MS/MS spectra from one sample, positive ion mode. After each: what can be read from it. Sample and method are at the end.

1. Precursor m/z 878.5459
67.0550[20] [C5H7+] / 69.0705[8] [C5H9+] / 71.0862[14] [C5H11+] / 79.0548[30] [C6H7+] / 81.0704[21] [C6H9+] / 83.0497[7] [C5H7O+] / 83.0860[6] [C6H11+] / 85.1017[6] [C6H13+] / 91.0547[26] [C7H7+] / 93.0703[26] [C7H9+] / 95.0496[12] [C6H7O+] / 95.0859[18] [C7H11+] / 105.0702[16] [C8H9+] / 119.0858[10] [C9H11+] / 129.0698[8] [C10H9+] / 147.1168[14] [C11H15+] / 171.1165[10] [C13H15+] / 207.1379[13] [C13H19O2+] / 281.1745[49] [C16H25O4+] / 313.2731[39] [C19H37O3+] / 519.4040[100] [C32H55O5+] / 520.4059[6]
Identity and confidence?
Likely formula C44H76O16 ([M+NH4]+, ion C44H80NO16+). CE 27.5.

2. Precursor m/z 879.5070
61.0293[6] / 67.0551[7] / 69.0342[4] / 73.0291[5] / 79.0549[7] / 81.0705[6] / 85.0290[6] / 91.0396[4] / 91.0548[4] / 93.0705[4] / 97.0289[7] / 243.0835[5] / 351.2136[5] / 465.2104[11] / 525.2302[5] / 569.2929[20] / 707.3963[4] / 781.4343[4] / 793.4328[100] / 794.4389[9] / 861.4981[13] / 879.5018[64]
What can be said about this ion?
Losses from the precursor: H2O to 861.4981. Small ions: 97.0289 C5H5O2+, 85.0290 C4H5O2+, 81.0705 C6H9+, 79.0549 C6H7+. CE 27.5.

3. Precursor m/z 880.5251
61.0292[12] [C2H5O2+] / 67.0550[13] [C5H7+] / 71.0862[17] [C5H11+] / 79.0548[12] [C6H7+] / 81.0341[8] [C5H5O+] / 81.0705[17] [C6H9+] / 83.0497[9] [C5H7O+] / 83.0861[13] [C6H11+] / 85.0289[15] [C4H5O2+] / 85.1017[10] [C6H13+] / 91.0394[8] [C3H7O3+] / 91.0547[9] [C7H7+] / 93.0703[15] [C7H9+] / 95.0860[16] [C7H11+] / 97.0289[10] [C5H5O2+] / 107.0859[8] [C8H11+] / 135.1167[8] [C10H15+] / 145.1010[9] [C11H13+] / 163.1116[16] [C11H15O+] / 283.1537[100] [C15H23O5+] / 313.2733[68] [C19H37O3+] / 521.3832[50] [C31H53O6+]
Identity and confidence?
Likely formula C43H74O17 ([M+NH4]+, ion C43H78NO17+). CE 27.5.

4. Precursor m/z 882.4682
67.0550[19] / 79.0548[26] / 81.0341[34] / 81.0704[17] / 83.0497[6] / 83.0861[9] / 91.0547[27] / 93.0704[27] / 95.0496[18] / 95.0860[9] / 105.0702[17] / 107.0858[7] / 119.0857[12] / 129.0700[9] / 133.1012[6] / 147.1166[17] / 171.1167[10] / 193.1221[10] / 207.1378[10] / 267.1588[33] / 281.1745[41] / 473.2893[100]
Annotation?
Small ions: 171.1167 C13H15+, 147.1166 C11H15+, 133.1012 C10H13+, 129.0700 C10H9+, 119.0857 C9H11+, 107.0858 C8H11+, 105.0702 C8H9+, 95.0860 C7H11+, 95.0496 C6H7O+, 93.0704 C7H9+, 91.0547 C7H7+, 83.0861 C6H11+, 83.0497 C5H7O+, 81.0704 C6H9+, 81.0341 C5H5O+, 79.0548 C6H7+, 67.0550 C5H7+. Possible markers: 91.0547 (benzyl or tropylium). CE 27.5.

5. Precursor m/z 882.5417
67.0550[12] [C5H7+] / 69.0706[6] [C5H9+] / 71.0863[14] [C5H11+] / 79.0549[9] [C6H7+] / 81.0341[24] [C5H5O+] / 81.0705[17] [C6H9+] / 83.0862[13] [C6H11+] / 85.0290[15] [C4H5O2+] / 85.1018[8] [C6H13+] / 91.0547[13] [C7H7+] / 95.0496[9] [C6H7O+] / 95.0860[15] [C7H11+] / 105.0703[8] [C8H9+] / 119.0856[7] [C9H11+] / 157.1012[6] [C12H13+] / 193.1223[17] [C12H17O2+] / 211.1328[24] [C12H19O3+] / 267.1591[12] [C15H23O4+] / 285.1695[35] [C15H25O5+] / 313.2734[70] [C19H37O3+] / 505.3884[16] [C31H53O5+] / 523.3990[100] [C31H55O6+]
What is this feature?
Likely formula C43H76O17 ([M+NH4]+, ion C43H80NO17+). CE 27.5.

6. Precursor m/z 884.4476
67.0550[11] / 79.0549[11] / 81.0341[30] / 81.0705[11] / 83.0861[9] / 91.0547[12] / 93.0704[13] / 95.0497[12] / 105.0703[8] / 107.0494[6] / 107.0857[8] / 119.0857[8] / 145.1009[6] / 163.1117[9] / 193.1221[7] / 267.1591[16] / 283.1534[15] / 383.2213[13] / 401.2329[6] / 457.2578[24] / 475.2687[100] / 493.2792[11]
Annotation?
Small ions: 163.1117 C11H15O+, 145.1009 C11H13+, 119.0857 C9H11+, 107.0857 C8H11+, 107.0494 C7H7O+, 105.0703 C8H9+, 95.0497 C6H7O+, 93.0704 C7H9+, 91.0547 C7H7+, 83.0861 C6H11+, 81.0705 C6H9+, 81.0341 C5H5O+, 79.0549 C6H7+, 67.0550 C5H7+. CE 27.5.

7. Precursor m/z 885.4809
67.0549[2] [C5H7+] / 69.0341[2] [C4H5O+] / 73.0291[3] [C3H5O2+] / 79.0549[2] [C6H7+] / 81.0341[2] [C5H5O+] / 81.0706[2] [C6H9+] / 85.0290[5] [C4H5O2+] / 91.0394[2] [C3H7O3+] / 93.0707[2] [C7H9+] / 95.0860[2] [C7H11+] / 97.0289[5] [C5H5O2+] / 163.1122[2] [C11H15O+] / 227.1264[2] [C10H20NaO4+] / 243.0835[2] [C9H16NaO6+] / 249.1095[5] [C12H18NaO4+] / 405.1372[5] [C15H26NaO11+] / 467.1888[9] [C21H32NaO10+] / 497.3093[5] [C25H46NaO8+] / 629.2402[7] [C27H42NaO15+] / 659.3605[5] [C31H56NaO13+] / 723.4294[2] [C37H64NaO12+] / 885.4804[100] [C43H74NaO17+ (precursor)]
What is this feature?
Likely formula C43H74O17 ([M+Na]+, ion C43H74NaO17+). CE 27.5.

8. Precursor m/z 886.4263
67.0550[45] [C5H7+] / 79.0549[36] [C6H7+] / 81.0341[28] [C5H5O+] / 81.0705[32] [C6H9+] / 83.0498[18] [C5H7O+] / 85.0290[17] [C4H5O2+] / 91.0547[30] [C7H7+] / 93.0704[23] [C7H9+] / 95.0496[26] [C6H7O+] / 97.1016[24] [C7H13+] / 107.0859[20] [C8H11+] / 109.1015[19] [C8H13+] / 116.0470[17] / 119.0857[16] [C9H11+] / 125.0963[28] [C8H13O+] / 129.0547[45] [C6H9O3+] / 157.0861[21] [C8H13O3+] / 227.1275[22] [C12H19O4+] / 267.1591[17] [C15H23O4+] / 283.1541[17] [C15H23O5+] / 301.1645[100] [C15H25O6+] / 527.2846[70] [C27H43O10+]
Annotation?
Best ion formula, uncertain: C39H68NO21+. CE 27.5.

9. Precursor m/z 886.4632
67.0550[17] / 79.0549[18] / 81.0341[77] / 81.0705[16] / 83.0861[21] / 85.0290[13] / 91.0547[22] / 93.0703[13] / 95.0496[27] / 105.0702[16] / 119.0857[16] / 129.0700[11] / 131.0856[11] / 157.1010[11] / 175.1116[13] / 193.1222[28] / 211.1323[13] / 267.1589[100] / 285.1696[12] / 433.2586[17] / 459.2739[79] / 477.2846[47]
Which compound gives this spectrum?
Small ions: 157.1010 C12H13+, 131.0856 C10H11+, 129.0700 C10H9+, 119.0857 C9H11+, 105.0702 C8H9+, 95.0496 C6H7O+, 93.0703 C7H9+, 91.0547 C7H7+, 85.0290 C4H5O2+, 83.0861 C6H11+, 81.0705 C6H9+, 81.0341 C5H5O+, 79.0549 C6H7+. Possible markers: 91.0547 (benzyl or tropylium). CE 27.5.

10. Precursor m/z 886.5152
67.0550[100] [C5H7+] / 69.0706[19] [C5H9+] / 79.0549[46] [C6H7+] / 81.0342[17] [C5H5O+] / 81.0705[71] [C6H9+] / 83.0498[16] [C5H7O+] / 91.0548[59] [C7H7+] / 93.0704[41] [C7H9+] / 95.0497[17] [C6H7O+] / 95.0860[21] [C7H11+] / 105.0703[47] [C8H9+] / 107.0859[42] [C8H11+] / 109.1015[91] [C8H13+] / 119.0857[18] [C9H11+] / 133.1012[63] [C10H13+] / 151.1117[33] [C10H15O+] / 229.1432[22] [C12H21O4+] / 253.1433[92] [C14H21O4+] / 273.1848[17] [C18H25O2+] / 291.1952[17] [C18H27O3+] / 365.2324[18] [C21H33O5+] / 689.4252[16] [C39H61O10+]
Annotation?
Likely formula C45H72O16 ([M+NH4]+, ion C45H76NO16+). CE 27.5.

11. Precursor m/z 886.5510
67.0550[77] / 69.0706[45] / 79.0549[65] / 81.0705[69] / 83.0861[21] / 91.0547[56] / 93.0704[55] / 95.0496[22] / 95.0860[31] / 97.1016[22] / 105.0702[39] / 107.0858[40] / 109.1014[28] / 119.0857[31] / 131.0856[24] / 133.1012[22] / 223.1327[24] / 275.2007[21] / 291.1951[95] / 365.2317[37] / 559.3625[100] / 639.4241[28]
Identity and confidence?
Small ions: 133.1012 C10H13+, 131.0856 C10H11+, 119.0857 C9H11+, 109.1014 C8H13+, 107.0858 C8H11+, 105.0702 C8H9+, 97.1016 C7H13+, 95.0860 C7H11+, 95.0496 C6H7O+, 93.0704 C7H9+, 91.0547 C7H7+, 83.0861 C6H11+, 81.0705 C6H9+, 79.0549 C6H7+, 69.0706 C5H9+. Possible markers: 91.0547 (benzyl or tropylium). CE 27.5.

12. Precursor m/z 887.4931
67.0550[7] [C5H7+] / 69.0342[4] [C4H5O+] / 69.0706[2] [C5H9+] / 73.0291[3] [C3H5O2+] / 79.0549[4] [C6H7+] / 81.0340[3] [C5H5O+] / 81.0705[5] [C6H9+] / 85.0290[6] [C4H5O2+] / 91.0396[3] [C3H7O3+] / 91.0548[3] [C7H7+] / 95.0861[3] [C7H11+] / 97.0288[5] [C5H5O2+] / 105.0704[3] [C8H9+] / 109.1015[4] [C8H13+] / 291.1951[5] [C18H27O3+] / 292.1988[3] / 405.1356[4] [C15H26NaO11+] / 469.2053[4] [C21H34NaO10+] / 497.3084[5] [C25H46NaO8+] / 631.2557[3] [C27H44NaO15+] / 659.3608[6] [C31H56NaO13+] / 887.4962[100] [C43H76NaO17+ (precursor)]
Identity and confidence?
Likely formula C43H76O17 ([M+Na]+, ion C43H76NaO17+). CE 27.5.

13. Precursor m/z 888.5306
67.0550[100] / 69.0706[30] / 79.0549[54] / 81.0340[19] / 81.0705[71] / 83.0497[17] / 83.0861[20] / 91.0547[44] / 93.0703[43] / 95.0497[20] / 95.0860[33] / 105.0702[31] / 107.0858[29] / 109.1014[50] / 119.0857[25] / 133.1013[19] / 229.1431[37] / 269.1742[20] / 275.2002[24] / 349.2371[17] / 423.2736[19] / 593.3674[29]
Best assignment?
Small ions: 133.1013 C10H13+, 119.0857 C9H11+, 109.1014 C8H13+, 107.0858 C8H11+, 105.0702 C8H9+, 95.0860 C7H11+, 95.0497 C6H7O+, 93.0703 C7H9+, 91.0547 C7H7+, 83.0861 C6H11+, 83.0497 C5H7O+, 81.0705 C6H9+, 81.0340 C5H5O+, 79.0549 C6H7+, 69.0706 C5H9+, 67.0550 C5H7+. Possible markers: 91.0547 (benzyl or tropylium). CE 27.5.

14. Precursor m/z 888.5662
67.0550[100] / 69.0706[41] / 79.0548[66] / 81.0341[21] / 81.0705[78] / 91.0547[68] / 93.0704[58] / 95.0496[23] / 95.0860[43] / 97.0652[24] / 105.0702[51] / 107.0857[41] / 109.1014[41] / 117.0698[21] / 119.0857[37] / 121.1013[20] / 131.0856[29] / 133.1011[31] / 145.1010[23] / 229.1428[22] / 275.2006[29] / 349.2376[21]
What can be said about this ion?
Small ions: 145.1010 C11H13+, 133.1011 C10H13+, 131.0856 C10H11+, 121.1013 C9H13+, 119.0857 C9H11+, 117.0698 C9H9+, 109.1014 C8H13+, 107.0857 C8H11+, 105.0702 C8H9+, 97.0652 C6H9O+, 95.0860 C7H11+, 95.0496 C6H7O+, 93.0704 C7H9+, 91.0547 C7H7+, 81.0705 C6H9+, 81.0341 C5H5O+, 79.0548 C6H7+, 69.0706 C5H9+, 67.0550 C5H7+. Possible markers: 91.0547 (benzyl or tropylium). CE 27.5.

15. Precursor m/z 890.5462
67.0550[100] [C5H7+] / 69.0706[44] [C5H9+] / 79.0548[59] [C6H7+] / 81.0705[80] [C6H9+] / 91.0547[60] [C7H7+] / 93.0703[52] [C7H9+] / 95.0495[21] [C6H7O+] / 95.0859[41] [C7H11+] / 97.0652[22] [C6H9O+] / 105.0701[47] [C8H9+] / 107.0858[39] [C8H11+] / 109.1014[46] [C8H13+] / 119.0857[33] [C9H11+] / 121.1012[18] [C9H13+] / 131.0854[23] [C10H11+] / 133.1011[25] [C10H13+] / 145.1011[23] [C11H13+] / 149.0963[22] [C10H13O+] / 159.1166[18] [C12H15+] / 229.1430[26] [C12H21O4+] / 275.2003[45] [C18H27O2+] / 349.2369[40] [C21H33O4+]
Annotation?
Best ion formula, uncertain: C45H80NO16+. CE 27.5.

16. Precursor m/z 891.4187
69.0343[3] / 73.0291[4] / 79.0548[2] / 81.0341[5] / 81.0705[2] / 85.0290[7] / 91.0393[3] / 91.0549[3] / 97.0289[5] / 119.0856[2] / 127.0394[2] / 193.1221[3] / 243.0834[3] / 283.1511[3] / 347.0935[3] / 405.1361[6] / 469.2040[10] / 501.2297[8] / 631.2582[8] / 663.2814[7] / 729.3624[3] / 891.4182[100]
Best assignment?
Small ions: 127.0394 C6H7O3+, 119.0856 C9H11+, 97.0289 C5H5O2+, 91.0549 C7H7+, 91.0393 C3H7O3+, 85.0290 C4H5O2+, 81.0705 C6H9+, 81.0341 C5H5O+, 79.0548 C6H7+, 73.0291 C3H5O2+. Possible markers: 91.0549 (benzyl or tropylium). CE 27.5.

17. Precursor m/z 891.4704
67.0550[10] [C5H7+] / 69.0343[3] / 73.0292[3] / 79.0548[3] / 81.0705[5] [C6H9+] / 85.0297[5] / 91.0394[3] / 91.0546[3] / 93.0703[4] / 97.0288[4] [C5H5O2+] / 109.1016[8] [C8H13+] / 243.0834[4] [C9H16NaO6+] / 413.1783[10] [C18H30NaO9+] / 539.2095[4] [C24H36NaO12+] / 549.2650[9] / 623.3004[3] / 653.3130[3] / 721.3759[100] [C36H58NaO13+] / 722.3775[7] / 749.4071[4] / 777.4025[3] / 891.4749[20] [C45H72NaO16+ (precursor)]
Which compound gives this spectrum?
Likely formula C45H72O16 ([M+Na]+, ion C45H72NaO16+). CE 27.5.

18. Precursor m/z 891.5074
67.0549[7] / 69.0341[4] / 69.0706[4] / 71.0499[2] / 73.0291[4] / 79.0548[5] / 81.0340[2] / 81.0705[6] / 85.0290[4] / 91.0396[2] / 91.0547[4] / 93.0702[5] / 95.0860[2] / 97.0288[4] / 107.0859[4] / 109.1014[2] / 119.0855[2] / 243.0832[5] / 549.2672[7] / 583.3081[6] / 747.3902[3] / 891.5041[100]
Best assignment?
Small ions: 119.0855 C9H11+, 109.1014 C8H13+, 107.0859 C8H11+, 97.0288 C5H5O2+, 95.0860 C7H11+, 93.0702 C7H9+, 91.0547 C7H7+, 91.0396 C3H7O3+, 85.0290 C4H5O2+, 81.0705 C6H9+, 81.0340 C5H5O+, 79.0548 C6H7+, 73.0291 C3H5O2+, 69.0706 C5H9+, 69.0341 C4H5O+, 67.0549 C5H7+. Possible markers: 91.0547 (benzyl or tropylium). CE 27.5.

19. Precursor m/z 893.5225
67.0550[5] [C5H7+] / 69.0342[3] [C4H5O+] / 69.0706[2] [C5H9+] / 71.0499[2] [C4H7O+] / 73.0290[3] [C3H5O2+] / 79.0549[4] [C6H7+] / 81.0341[2] [C5H5O+] / 81.0705[5] [C6H9+] / 85.0289[4] [C4H5O2+] / 91.0394[2] [C3H7O3+] / 91.0547[3] [C7H7+] / 93.0703[3] [C7H9+] / 95.0497[2] [C6H7O+] / 95.0859[2] [C7H11+] / 97.0288[4] [C5H5O2+] / 105.0700[2] [C8H9+] / 107.0858[2] [C8H11+] / 243.0839[3] [C9H16NaO6+] / 439.1911[2] [C29H27O4+] / 551.2826[6] [C27H44NaO10+] / 583.3083[5] [C28H48NaO11+] / 893.5212[100] [C46H78NaO15+ (precursor)]
What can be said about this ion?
Likely formula C46H78O15 ([M+Na]+, ion C46H78NaO15+). CE 27.5.

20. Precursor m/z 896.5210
67.0550[12] [C5H7+] / 69.0702[8] [C5H9+] / 71.0863[16] [C5H11+] / 81.0705[16] [C6H9+] / 83.0861[12] [C6H11+] / 85.0290[10] [C4H5O2+] / 85.1017[9] [C6H13+] / 91.0548[12] [C7H7+] / 93.0704[9] [C7H9+] / 95.0860[14] [C7H11+] / 99.0081[12] [C4H3O3+] / 105.0703[9] [C8H9+] / 109.1015[9] [C8H13+] / 133.1012[28] [C10H13+] / 151.1117[10] [C10H15O+] / 161.0961[16] [C11H13O+] / 179.1064[9] [C11H15O2+] / 189.0909[8] [C12H13O2+] / 225.1118[9] [C12H17O4+] / 299.1488[100] [C15H23O6+] / 313.2734[78] [C19H37O3+] / 537.3782[52] [C31H53O7+]
Which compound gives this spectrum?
Likely formula C43H74O18 ([M+NH4]+, ion C43H78NO18+). CE 27.5.

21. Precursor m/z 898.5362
67.0551[15] [C5H7+] / 69.0706[8] [C5H9+] / 71.0863[16] [C5H11+] / 79.0549[10] [C6H7+] / 81.0705[14] [C6H9+] / 83.0862[9] [C6H11+] / 85.0290[12] [C4H5O2+] / 85.1018[9] [C6H13+] / 91.0547[8] [C7H7+] / 93.0703[8] [C7H9+] / 95.0497[7] [C6H7O+] / 95.0860[14] [C7H11+] / 97.1016[10] [C7H13+] / 109.1015[7] [C8H13+] / 116.0470[9] / 125.0962[8] [C8H13O+] / 129.0547[22] [C6H9O3+] / 157.0861[10] [C8H13O3+] / 227.1277[9] [C12H19O4+] / 301.1644[100] [C15H25O6+] / 313.2734[68] [C19H37O3+] / 539.3940[66] [C31H55O7+]
What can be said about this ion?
Likely formula C43H76O18 ([M+NH4]+, ion C43H80NO18+). CE 27.5.

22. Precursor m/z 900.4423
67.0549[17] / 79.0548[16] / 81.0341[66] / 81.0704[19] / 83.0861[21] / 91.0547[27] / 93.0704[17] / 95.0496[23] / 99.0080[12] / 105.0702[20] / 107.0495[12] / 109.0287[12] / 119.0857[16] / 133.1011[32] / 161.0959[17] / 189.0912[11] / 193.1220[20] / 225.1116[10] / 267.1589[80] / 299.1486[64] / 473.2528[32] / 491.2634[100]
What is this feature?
Small ions: 133.1011 C10H13+, 119.0857 C9H11+, 109.0287 C6H5O2+, 107.0495 C7H7O+, 105.0702 C8H9+, 99.0080 C4H3O3+, 95.0496 C6H7O+, 93.0704 C7H9+, 91.0547 C7H7+, 83.0861 C6H11+, 81.0704 C6H9+, 81.0341 C5H5O+, 79.0548 C6H7+, 67.0549 C5H7+. Possible markers: 91.0547 (benzyl or tropylium). CE 27.5.

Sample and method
Source given for the study: Stachyurus yunnanensis
MS platform: Q Exactive
Title: Reference metabolome of Stachyurus yunnanensis, several tissues, redundant spectra removed
